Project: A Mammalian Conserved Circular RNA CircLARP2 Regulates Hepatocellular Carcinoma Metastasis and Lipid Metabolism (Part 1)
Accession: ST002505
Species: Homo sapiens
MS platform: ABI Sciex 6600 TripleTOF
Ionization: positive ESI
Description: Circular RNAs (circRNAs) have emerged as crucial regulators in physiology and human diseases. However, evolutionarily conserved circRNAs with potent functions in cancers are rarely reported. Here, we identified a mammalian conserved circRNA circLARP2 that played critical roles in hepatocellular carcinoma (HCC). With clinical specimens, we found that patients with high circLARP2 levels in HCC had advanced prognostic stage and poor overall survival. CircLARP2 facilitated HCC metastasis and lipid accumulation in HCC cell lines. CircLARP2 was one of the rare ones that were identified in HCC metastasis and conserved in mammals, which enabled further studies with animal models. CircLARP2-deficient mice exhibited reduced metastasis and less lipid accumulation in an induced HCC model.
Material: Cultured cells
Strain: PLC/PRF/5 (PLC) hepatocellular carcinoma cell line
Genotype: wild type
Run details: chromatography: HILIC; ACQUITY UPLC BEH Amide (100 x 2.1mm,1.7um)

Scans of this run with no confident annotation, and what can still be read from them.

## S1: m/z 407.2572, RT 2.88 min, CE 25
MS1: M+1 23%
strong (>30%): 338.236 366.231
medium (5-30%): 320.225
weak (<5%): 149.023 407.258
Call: Candidate ion formulas, none certain: C19H39N2O5S+ 0.09.

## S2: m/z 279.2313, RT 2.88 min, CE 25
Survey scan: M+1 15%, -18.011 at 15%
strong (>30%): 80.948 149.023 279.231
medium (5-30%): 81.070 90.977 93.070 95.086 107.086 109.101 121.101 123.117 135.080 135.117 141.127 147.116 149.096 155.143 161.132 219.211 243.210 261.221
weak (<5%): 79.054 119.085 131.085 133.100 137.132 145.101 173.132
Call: The ion is C18H31O2+.

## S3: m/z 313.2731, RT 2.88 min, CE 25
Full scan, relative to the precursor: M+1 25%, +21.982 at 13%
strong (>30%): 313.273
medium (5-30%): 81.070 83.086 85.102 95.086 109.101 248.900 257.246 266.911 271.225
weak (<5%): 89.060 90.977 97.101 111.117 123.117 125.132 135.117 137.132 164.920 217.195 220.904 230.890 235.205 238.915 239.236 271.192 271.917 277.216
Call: The ion is C19H37O3+. This scan alone may not settle the call.

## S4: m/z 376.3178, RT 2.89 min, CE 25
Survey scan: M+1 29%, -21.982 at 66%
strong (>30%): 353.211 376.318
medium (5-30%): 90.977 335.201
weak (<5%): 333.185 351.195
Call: The ion is C22H43NNaO2+. Another ion of the same compound would help confirm this.

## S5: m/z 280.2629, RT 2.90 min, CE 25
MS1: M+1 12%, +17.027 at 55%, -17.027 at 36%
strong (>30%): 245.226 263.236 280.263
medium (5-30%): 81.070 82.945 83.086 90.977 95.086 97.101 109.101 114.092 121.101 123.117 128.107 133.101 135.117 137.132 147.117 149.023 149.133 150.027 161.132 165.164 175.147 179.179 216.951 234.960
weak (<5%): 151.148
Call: Likely the lipid FA 18:2 amide (C18H33NO, [M+H]+).
Peak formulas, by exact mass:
- 81.070 = C6H9+
- 83.086 = C6H11+
- 95.086 = C7H11+
- 97.101 = C7H13+
- 109.101 = C8H13+
- 114.092 = C6H12NO+
- 121.101 = C9H13+
- 123.117 = C9H15+
- 128.107 = C7H14NO+
- 133.101 = C10H13+
- 135.117 = C10H15+
- 137.132 = C10H17+
- 147.117 = C11H15+
- 149.133 = C11H17+
- 151.148 = C11H19+
- 165.164 = C12H21+
- 179.179 = C13H23+
- 245.226 = C18H29+ loss of H2O + NH3
- 263.236 = C18H31O+ loss of NH3
- 280.263 = precursor

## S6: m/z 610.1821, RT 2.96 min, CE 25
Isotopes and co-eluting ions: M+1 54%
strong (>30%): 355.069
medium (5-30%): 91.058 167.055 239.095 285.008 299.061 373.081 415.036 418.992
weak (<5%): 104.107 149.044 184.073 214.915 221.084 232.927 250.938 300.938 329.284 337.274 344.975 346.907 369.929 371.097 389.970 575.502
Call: Reads as siloxane background ion.

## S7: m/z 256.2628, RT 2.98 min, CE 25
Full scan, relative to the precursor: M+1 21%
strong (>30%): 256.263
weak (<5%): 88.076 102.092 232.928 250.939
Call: Likely formula C16H33NO ([M+H]+, ion C16H34NO+).

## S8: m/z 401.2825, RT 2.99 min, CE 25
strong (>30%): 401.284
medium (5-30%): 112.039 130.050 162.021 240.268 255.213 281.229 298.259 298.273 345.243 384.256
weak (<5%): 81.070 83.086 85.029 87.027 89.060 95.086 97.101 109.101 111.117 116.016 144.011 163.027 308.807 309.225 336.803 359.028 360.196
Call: Likely formula C21H40N2O3S ([M+H]+, ion C21H41N2O3S+).

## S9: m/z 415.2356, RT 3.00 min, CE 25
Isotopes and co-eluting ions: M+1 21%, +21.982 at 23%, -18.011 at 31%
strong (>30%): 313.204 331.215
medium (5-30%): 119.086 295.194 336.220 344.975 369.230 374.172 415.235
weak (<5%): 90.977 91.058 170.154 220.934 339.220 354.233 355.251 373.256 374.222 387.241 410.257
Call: Losses from the precursor: CH2O2 to 369.230. Low-mass fragments fit 119.086 C9H11+.

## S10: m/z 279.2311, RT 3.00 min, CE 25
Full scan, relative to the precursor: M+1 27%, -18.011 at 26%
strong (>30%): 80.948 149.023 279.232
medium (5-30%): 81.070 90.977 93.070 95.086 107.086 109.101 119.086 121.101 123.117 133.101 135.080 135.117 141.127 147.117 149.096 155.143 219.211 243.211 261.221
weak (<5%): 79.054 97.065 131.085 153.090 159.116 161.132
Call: The ion is C18H31O2+.

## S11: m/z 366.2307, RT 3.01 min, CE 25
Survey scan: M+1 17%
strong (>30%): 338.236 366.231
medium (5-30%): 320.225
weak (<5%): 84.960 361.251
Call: Losses from the precursor: CO to 338.236, CH2O2 to 320.225. Candidate ion formulas, none certain: C17H36NO5S+ 0.16.

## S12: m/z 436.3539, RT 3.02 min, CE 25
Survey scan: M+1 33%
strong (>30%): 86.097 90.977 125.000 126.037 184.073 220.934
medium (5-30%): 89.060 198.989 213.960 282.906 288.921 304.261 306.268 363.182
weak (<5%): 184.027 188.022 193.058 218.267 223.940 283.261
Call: Low-mass fragments fit 89.060 C4H9O2+, 86.097 C5H12N+.

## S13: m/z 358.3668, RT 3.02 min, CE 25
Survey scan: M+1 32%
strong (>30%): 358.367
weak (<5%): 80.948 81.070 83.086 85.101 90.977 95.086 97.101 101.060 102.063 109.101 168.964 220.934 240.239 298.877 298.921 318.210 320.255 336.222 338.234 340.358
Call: Losses from the precursor: H2O to 340.358. Low-mass fragments fit 109.101 C8H13+, 101.060 C5H9O2+, 95.086 C7H11+, 85.101 C6H13+, 83.086 C6H11+, 81.070 C6H9+.

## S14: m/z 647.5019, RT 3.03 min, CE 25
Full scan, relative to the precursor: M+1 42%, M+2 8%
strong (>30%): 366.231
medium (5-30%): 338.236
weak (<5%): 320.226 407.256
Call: Candidate ion formulas, none certain: C35H71N2O6S+ 0.11.

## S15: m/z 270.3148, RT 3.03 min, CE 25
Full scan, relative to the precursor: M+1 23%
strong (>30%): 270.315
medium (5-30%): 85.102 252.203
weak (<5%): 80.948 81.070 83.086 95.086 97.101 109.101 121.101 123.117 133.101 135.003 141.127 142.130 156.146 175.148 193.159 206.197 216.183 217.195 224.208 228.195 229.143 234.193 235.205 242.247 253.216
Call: The ion is C18H40N+.

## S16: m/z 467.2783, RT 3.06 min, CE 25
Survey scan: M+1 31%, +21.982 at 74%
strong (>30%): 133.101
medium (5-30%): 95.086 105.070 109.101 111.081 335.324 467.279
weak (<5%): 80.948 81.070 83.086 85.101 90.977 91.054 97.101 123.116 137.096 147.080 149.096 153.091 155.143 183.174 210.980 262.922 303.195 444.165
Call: Candidate ion formulas, none certain: C29H39O5+ 0.87. Assuming C29H39O5+: fragments: 133.101 C10H13+, 111.081 C7H11O+, 109.101 C8H13+, 105.070 C8H9+, 95.086 C7H11+.

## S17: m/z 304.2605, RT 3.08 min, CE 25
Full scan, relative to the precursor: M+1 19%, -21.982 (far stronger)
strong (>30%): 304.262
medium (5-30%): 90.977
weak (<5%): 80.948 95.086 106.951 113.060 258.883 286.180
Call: The ion is C18H35NNaO+. Another ion of the same compound would help confirm this.

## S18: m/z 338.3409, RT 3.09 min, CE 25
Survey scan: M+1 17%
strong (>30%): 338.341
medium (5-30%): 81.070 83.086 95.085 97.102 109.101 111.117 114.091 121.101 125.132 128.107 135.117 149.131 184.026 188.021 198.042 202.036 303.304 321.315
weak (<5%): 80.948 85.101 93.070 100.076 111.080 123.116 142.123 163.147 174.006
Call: A weak lead: FA 22:1 amide, C22H43NO, [M+H]+.
Peak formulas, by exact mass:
- 81.070 = C6H9+
- 83.086 = C6H11+
- 85.101 = C6H13+
- 93.070 = C7H9+
- 95.085 = C7H11+
- 97.102 = C7H13+
- 100.076 = C5H10NO+
- 109.101 = C8H13+
- 111.080 = C7H11O+
- 111.117 = C8H15+
- 114.091 = C6H12NO+
- 121.101 = C9H13+
- 123.116 = C9H15+
- 125.132 = C9H17+
- 128.107 = C7H14NO+
- 135.117 = C10H15+
- 142.123 = C8H16NO+
- 303.304 = C22H39+ loss of H2O + NH3
- 321.315 = C22H41O+ loss of NH3
- 338.341 = precursor

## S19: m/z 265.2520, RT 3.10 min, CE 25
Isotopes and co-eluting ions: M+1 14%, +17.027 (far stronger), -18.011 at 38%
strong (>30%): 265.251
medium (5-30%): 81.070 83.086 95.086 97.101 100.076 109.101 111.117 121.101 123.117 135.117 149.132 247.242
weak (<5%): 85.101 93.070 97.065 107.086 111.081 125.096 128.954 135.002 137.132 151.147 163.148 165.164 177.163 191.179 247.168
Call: The ion is C18H33O+. Likely class: Fatty Acyls.
Peak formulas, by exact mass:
- 81.070 = C6H9+
- 83.086 = C6H11+
- 85.101 = C6H13+
- 93.070 = C7H9+
- 95.086 = C7H11+
- 97.065 = C6H9O+
- 97.101 = C7H13+
- 107.086 = C8H11+
- 109.101 = C8H13+
- 111.081 = C7H11O+
- 111.117 = C8H15+
- 121.101 = C9H13+
- 123.117 = C9H15+
- 125.096 = C8H13O+
- 135.117 = C10H15+
- 137.132 = C10H17+
- 149.132 = C11H17+
- 151.147 = C11H19+
- 163.148 = C12H19+
- 165.164 = C12H21+
- 177.163 = C13H21+ loss of C5H12O
- 191.179 = C14H23+ loss of C4H10O
- 247.242 = C18H31+ loss of H2O
- 265.251 = precursor
